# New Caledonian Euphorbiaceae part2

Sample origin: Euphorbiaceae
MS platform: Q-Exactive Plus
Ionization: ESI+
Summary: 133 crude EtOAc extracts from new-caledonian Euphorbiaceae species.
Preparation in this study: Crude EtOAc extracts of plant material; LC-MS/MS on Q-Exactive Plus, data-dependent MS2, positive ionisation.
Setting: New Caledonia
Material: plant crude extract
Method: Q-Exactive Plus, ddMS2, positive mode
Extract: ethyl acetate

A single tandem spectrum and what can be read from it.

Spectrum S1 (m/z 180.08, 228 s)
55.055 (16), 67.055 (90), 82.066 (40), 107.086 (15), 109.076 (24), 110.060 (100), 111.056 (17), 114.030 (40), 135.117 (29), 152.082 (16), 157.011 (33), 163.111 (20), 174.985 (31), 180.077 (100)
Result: By mass alone: 107.086 C8H11+, 55.055 C4H7+.
